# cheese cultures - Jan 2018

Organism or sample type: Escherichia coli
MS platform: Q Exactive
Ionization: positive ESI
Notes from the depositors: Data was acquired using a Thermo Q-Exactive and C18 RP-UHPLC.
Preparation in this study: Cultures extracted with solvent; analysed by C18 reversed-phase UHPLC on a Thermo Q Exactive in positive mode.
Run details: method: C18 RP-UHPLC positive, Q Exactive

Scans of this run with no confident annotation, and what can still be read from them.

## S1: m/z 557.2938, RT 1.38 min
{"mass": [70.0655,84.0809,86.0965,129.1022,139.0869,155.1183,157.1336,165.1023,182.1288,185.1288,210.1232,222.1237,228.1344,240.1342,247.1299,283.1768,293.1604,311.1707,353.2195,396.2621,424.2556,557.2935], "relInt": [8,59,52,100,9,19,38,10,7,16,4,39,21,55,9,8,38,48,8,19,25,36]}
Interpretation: Ion C24H41N6O9+, likely [M+H]+ of C24H40N6O9; structure open.
Peak assignments: 70.0655 = C4H8N+; 84.0809 = C5H10N+; 86.0965 = C5H12N+; 129.1022 = C6H13N2O+; 139.0869 = C7H11N2O+; 155.1183 = C8H15N2O+; 157.1336 = C8H17N2O+; 165.1023 = C9H13N2O+; 182.1288 = C9H16N3O+; 185.1288 = C9H17N2O2+; 210.1232 = C10H16N3O2+; 222.1237 = C11H16N3O2+; 228.1344 = C10H18N3O3+; 240.1342 = C11H18N3O3+; 283.1768 = C13H23N4O3+; 557.2935 = precursor

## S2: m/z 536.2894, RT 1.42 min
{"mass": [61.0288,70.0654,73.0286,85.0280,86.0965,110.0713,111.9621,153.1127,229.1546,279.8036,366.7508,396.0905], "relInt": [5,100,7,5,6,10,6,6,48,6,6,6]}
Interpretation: By mass alone: 110.0713 C5H8N3+, 86.0965 C5H12N+, 73.0286 C3H5O2+, 70.0654 C4H8N+. No confident formula. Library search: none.

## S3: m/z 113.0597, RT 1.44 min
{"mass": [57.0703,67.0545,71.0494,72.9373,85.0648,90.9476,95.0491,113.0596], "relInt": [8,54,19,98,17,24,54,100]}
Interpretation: Best ion formula, uncertain: C6H9O2+.
Peak assignments: 57.0703 = C4H9+ (C2O2 lost); 67.0545 = C5H7+ (CH2O2 lost); 71.0494 = C4H7O+ (C2H2O lost); 85.0648 = C5H9O+ (CO lost); 95.0491 = C6H7O+ (H2O lost); 113.0596 = precursor
